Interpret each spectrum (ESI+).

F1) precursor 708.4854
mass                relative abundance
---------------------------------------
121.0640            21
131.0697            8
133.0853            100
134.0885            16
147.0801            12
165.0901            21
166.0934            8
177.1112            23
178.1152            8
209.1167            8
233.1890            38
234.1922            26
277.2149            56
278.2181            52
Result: Fragments: 277.2149 C18H29O2+, 233.1890 C16H25O+, 177.1112 C8H17O4+, 165.0901 C10H13O2+, 133.0853 C6H13O3+, 121.0640 C8H9O+. [M+NH4]+ of C36H66O12; a weak lead is CCCCCCCCc1ccc(OCCOCCOCCOCCOCCOCCOCCOCCOCCOCCOCCO)cc1 or something close to it. Confidence 0.51. RT = 11.7 min.
Structure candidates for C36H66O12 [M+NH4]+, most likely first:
  CCCCCCCCc1ccc(OCCOCCOCCOCCOCCOCCOCCOCCOCCOCCOCCO)cc1 0.21
  Octoxynol-11, CC(C)(C)CC(C)(C)c1ccc(OCCOCCOCCOCCOCCOCCOCCOCCOCCOCCOCCO)cc1 0.19
  not listed 0.60

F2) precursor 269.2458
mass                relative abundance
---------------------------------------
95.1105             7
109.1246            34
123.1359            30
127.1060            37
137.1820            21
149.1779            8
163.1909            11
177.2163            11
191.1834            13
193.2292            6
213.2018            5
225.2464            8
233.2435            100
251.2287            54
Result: Ion formula probably C17H33O2+. A better scan would help confirm this. Some main peaks are unassigned, so the spectrum may be mixed. RT = 12.6 min

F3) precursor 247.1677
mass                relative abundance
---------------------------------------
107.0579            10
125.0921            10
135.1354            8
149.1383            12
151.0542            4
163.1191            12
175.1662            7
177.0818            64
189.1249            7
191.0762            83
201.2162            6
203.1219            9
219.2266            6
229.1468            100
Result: Ion formula C16H23O2+; adduct and structure open. A better scan would help confirm this. Some main peaks are unassigned, so the spectrum may be mixed. RT = 12.0 min

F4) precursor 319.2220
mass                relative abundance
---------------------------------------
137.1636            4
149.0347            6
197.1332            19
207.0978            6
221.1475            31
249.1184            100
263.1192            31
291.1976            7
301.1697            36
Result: Ion formula probably C18H32NaO3+. A better scan would help confirm this. Some main peaks are unassigned, so the spectrum may be mixed. RT = 11.7 min

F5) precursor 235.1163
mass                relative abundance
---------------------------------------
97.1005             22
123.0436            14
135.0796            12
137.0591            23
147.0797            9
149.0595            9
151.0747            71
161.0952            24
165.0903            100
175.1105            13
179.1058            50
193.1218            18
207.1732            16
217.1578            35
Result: By mass alone: 135.0796 C9H11O+, 97.1005 C7H13+. No confident formula. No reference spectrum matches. RT = 11.6 min

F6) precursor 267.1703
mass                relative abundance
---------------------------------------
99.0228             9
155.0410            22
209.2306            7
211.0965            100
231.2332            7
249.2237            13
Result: Ion formula C12H28O4P+; adduct and structure open. A better scan would help confirm this. Some main peaks are unassigned, so the spectrum may be mixed. RT = 12.4 min

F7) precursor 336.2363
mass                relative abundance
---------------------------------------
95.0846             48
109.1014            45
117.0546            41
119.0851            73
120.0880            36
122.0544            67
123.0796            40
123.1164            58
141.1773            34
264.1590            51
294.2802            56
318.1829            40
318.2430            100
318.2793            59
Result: Ion formula probably C16H34NO6+. The call may need more than this one scan. RT = 11.6 min

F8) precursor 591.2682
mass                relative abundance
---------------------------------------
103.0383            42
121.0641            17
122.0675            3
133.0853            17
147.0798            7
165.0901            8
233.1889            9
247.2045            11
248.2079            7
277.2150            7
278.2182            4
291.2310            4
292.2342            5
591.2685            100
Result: Likely formula C36H40O6 ([M+Na]+, ion C36H40NaO6+). Likely class: Benzene and substituted derivatives. This ion alone may not settle the call. Confidence 0.74. RT = 12.5 min

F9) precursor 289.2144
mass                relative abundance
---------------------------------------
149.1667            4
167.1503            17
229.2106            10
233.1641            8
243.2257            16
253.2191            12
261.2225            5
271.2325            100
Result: Ion formula C19H29O2+; adduct and structure open. A better scan would help confirm this. Some main peaks are unassigned, so the spectrum may be mixed. RT = 11.7 min

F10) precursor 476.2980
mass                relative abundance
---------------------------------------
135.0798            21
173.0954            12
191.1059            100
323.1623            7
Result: [M+NH4]+ of C27H38O6, probably CCCCOCCOCC(O)COc1ccc(C(C)(C)c2ccc(OCC3CO3)cc2)cc1. Confidence 0.78. RT = 12.2 min.
Structure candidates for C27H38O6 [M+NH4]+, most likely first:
  CCCCOCCOCC(O)COc1ccc(C(C)(C)c2ccc(OCC3CO3)cc2)cc1 0.78
  not listed 0.22

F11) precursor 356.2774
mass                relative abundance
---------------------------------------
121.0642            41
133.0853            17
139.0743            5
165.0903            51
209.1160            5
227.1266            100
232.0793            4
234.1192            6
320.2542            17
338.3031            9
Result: [M+NH4]+ of C20H34O4; best candidate, uncertain: CC(C)(C)CC(C)(C)c1ccc(OCCOCCOCCO)cc1. Confidence 0.51. RT = 13.0 min.
Structure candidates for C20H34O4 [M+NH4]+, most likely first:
  CC(C)(C)CC(C)(C)c1ccc(OCCOCCOCCO)cc1 0.51
  CCCCCC(C)(C)c1ccc(OCCOCCOCCO)cc1 0.06
  not listed 0.43

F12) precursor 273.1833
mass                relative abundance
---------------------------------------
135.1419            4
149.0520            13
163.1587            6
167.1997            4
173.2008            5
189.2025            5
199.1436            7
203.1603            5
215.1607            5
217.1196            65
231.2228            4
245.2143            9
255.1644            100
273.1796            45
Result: Ion formula C18H25O2+; adduct and structure open. A better scan would help confirm this. Some main peaks are unassigned, so the spectrum may be mixed. RT = 13.1 min

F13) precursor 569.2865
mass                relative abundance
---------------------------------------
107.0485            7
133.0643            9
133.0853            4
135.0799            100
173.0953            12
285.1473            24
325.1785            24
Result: Peaks explained: 285.1473 C18H21O3+, 135.0799 C9H11O+. [M+H]+ of C36H40O6; a weak lead is CC(C)(c1ccc(O)cc1)c1ccc(OCC(O)COc2ccc(C(C)(C)c3ccc(OCC4CO4)cc3)cc2)cc1 or something close to it. Confidence 0.51. RT = 13.0 min.
Structure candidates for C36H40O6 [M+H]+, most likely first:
  CC1(C)c2ccc(cc2)OCC(O)COc2ccc(cc2)C(C)(C)c2ccc(cc2)OCC(O)COc2ccc1cc2 0.30
  CC(C)(c1ccc(O)cc1)c1ccc(OCC(O)COc2ccc(C(C)(C)c3ccc(OCC4CO4)cc3)cc2)cc1 0.25
  not listed 0.45

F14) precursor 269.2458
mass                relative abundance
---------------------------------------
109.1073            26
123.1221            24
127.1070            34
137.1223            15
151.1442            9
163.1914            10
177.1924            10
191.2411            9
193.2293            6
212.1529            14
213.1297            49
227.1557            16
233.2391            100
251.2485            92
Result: Ion formula C17H33O2+; adduct and structure open. A better scan would help confirm this. Some main peaks are unassigned, so the spectrum may be mixed. RT = 13.8 min

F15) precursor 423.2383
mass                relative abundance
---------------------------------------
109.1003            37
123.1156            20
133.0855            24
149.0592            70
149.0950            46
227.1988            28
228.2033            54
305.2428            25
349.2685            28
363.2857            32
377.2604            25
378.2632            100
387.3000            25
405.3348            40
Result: By mass alone: 133.0855 C6H13O3+, 123.1156 C9H15+, 109.1003 C8H13+. Possible markers: 133.0855 (polyethylene glycol unit). No confident formula. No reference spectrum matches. RT = 13.4 min

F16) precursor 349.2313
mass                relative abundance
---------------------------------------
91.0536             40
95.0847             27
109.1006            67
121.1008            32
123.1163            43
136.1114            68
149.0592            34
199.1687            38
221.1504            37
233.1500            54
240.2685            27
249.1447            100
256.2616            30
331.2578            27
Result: By mass alone: 136.1114 C9H14N+, 123.1163 C9H15+, 121.1008 C9H13+, 109.1006 C8H13+, 95.0847 C7H11+, 91.0536 C7H7+. Possible markers: 91.0536 (benzyl or tropylium). No confident formula. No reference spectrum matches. RT = 11.7 min

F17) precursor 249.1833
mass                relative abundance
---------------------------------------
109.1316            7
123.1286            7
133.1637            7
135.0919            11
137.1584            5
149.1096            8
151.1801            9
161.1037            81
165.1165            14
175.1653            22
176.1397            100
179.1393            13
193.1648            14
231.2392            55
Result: Ion formula C16H25O2+; adduct and structure open. A better scan would help confirm this. Some main peaks are unassigned, so the spectrum may be mixed. RT = 13.3 min

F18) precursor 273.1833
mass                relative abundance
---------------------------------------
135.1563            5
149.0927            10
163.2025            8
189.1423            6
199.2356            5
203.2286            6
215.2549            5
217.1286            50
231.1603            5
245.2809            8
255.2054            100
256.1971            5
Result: Ion formula C18H25O2+; adduct and structure open. A better scan would help confirm this. Some main peaks are unassigned, so the spectrum may be mixed. RT = 11.8 min

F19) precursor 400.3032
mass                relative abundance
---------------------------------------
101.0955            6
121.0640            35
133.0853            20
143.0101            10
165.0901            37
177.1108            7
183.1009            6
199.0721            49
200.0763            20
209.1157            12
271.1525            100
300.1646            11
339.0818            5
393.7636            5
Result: [M+NH4]+ of C22H38O5; best candidate, uncertain: Triton X-45(n=4), CC(C)(C)CC(C)(C)c1ccc(OCCOCCOCCOCCO)cc1. Likely class: Benzene and substituted derivatives. Confidence 0.70. RT = 12.2 min.
Structure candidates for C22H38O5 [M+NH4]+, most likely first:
  Triton X-45(n=4), CC(C)(C)CC(C)(C)c1ccc(OCCOCCOCCOCCO)cc1 0.70
  not listed 0.30

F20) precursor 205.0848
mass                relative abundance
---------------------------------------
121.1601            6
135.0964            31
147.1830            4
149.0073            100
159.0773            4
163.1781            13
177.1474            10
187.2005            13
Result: Ion formula probably C12H13O3+. A better scan would help confirm this. Some main peaks are unassigned, so the spectrum may be mixed. RT = 13.1 min

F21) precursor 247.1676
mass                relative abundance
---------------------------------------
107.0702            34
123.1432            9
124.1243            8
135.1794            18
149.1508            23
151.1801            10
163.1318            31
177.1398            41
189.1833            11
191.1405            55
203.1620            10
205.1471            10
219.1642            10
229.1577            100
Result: Losses from the precursor: H2O to 229.1577. Ion formula probably C16H23O2+. Some main peaks are unassigned, so the spectrum may be mixed. RT = 13.4 min

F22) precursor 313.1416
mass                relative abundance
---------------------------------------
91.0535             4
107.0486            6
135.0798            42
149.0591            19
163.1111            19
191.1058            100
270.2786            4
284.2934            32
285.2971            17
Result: Likely formula C19H20O4 ([M+H]+, ion C19H21O4+). Confidence 0.86. RT = 11.9 min

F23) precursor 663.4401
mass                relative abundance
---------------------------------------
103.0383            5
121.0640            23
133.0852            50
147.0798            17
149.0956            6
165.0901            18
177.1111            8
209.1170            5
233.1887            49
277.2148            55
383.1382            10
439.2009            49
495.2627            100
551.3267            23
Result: By mass alone: 149.0956 C10H13O+, 133.0852 C6H13O3+, 121.0640 C8H9O+. Possible markers: 133.0852 (polyethylene glycol unit). No confident formula. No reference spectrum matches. RT = 12.3 min

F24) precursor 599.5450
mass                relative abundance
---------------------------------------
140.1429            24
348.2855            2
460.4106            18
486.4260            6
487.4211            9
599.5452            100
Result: Fragments: 487.4211 C27H51N8+, 486.4260 C28H52N7+, 460.4106 C26H50N7+, 140.1429 C9H18N+. Likely formula C35H66N8 ([M+H]+, ion C35H67N8+). Likely class: Organonitrogen compounds. Confidence 0.88. RT = 13.1 min.
Structure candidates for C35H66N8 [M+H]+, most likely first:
  CC(C)(C)CC(C)(C)Nc1nc2nc(n1)N(C1CC(C)(C)NC(C)(C)C1)CCCCCCN2C1CC(C)(C)NC(C)(C)C1 0.25
  Cc1nc(NC2CCCCC2)nc(N(CCCCCCN(C)C2CC(C)(C)NC(C)(C)C2)C2CC(C)(C)NC(C)(C)C2)n1 0.06
  not listed 0.69

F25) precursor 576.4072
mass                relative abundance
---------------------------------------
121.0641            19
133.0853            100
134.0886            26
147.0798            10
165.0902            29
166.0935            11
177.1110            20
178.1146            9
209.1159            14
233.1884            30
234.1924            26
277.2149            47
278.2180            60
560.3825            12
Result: [M+NH4]+ of C30H54O9; a weak lead is Anapoe-X-114, CC(C)(C)CC(C)(C)c1ccc(OCCOCCOCCOCCOCCOCCOCCOCCO)cc1 or something close to it. Confidence 0.52. RT = 12.6 min.
Structure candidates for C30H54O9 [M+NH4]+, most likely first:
  Anapoe-X-114, CC(C)(C)CC(C)(C)c1ccc(OCCOCCOCCOCCOCCOCCOCCOCCO)cc1 0.47
  CCCCCCCCc1ccc(OCCOCCOCCOCCOCCOCCOCCOCCO)cc1 0.08
  not listed 0.45

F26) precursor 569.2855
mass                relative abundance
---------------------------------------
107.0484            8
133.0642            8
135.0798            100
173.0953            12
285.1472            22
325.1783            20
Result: [M+H]+ of C36H40O6; a weak lead is CC(C)(c1ccc(O)cc1)c1ccc(OCC(O)COc2ccc(C(C)(C)c3ccc(OCC4CO4)cc3)cc2)cc1 or something close to it. Confidence 0.51. RT = 12.0 min.
Structure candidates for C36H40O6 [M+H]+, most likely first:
  CC1(C)c2ccc(cc2)OCC(O)COc2ccc(cc2)C(C)(C)c2ccc(cc2)OCC(O)COc2ccc1cc2 0.30
  CC(C)(c1ccc(O)cc1)c1ccc(OCC(O)COc2ccc(C(C)(C)c3ccc(OCC4CO4)cc3)cc2)cc1 0.25
  not listed 0.45

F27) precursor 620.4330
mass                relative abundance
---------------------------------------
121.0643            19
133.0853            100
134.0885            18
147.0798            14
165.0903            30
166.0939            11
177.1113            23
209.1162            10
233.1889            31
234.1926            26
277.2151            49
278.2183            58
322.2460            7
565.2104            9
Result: Assigned ions: 277.2151 C18H29O2+, 133.0853 C6H13O3+. [M+NH4]+ of C32H58O10; a weak lead is CCCCCCCCc1ccc(OCCOCCOCCOCCOCCOCCOCCOCCOCCO)cc1 or something close to it. Likely class: Benzene and substituted derivatives. Confidence 0.52. RT = 12.6 min.
Structure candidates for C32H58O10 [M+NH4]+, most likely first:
  Igepal CA, CC(C)(C)CC(C)(C)c1ccc(OCCOCCOCCOCCOCCOCCOCCOCCOCCO)cc1 0.30
  CCCCCCCCc1ccc(OCCOCCOCCOCCOCCOCCOCCOCCOCCO)cc1 0.14
  not listed 0.56

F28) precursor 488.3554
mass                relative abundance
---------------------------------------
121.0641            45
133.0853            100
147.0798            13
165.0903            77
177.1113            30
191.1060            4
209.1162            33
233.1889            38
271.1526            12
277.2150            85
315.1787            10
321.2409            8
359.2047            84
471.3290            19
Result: Losses from the precursor: NH3 to 471.3290. Assigned ions: 471.3290 C26H47O7+, 359.2047 C18H31O7+, 233.1889 C16H25O+, 209.1162 C12H17O3+, 165.0903 C10H13O2+, 121.0641 C8H9O+. [M+NH4]+ of C26H46O7, probably CC(C)(C)CC(C)(C)c1ccc(OCCOCCOCCOCCOCCOCCO)cc1. Confidence 0.73. RT = 12.5 min.
Structure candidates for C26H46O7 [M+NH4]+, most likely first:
  CC(C)(C)CC(C)(C)c1ccc(OCCOCCOCCOCCOCCOCCO)cc1 0.73
  not listed 0.27

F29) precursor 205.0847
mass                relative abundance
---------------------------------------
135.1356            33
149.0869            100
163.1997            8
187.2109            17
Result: Ion formula probably C12H13O3+. Some main peaks are unassigned, so the spectrum may be mixed. RT = 12.1 min

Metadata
Species: Homo sapiens
Mass spectrometer: LTQ Orbitrap Velos
Material: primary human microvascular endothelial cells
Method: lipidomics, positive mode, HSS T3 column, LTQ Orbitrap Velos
Treatment: mock infection
Time: 12 h
Extract: MPLEx chloroform phase (lipids)
Project: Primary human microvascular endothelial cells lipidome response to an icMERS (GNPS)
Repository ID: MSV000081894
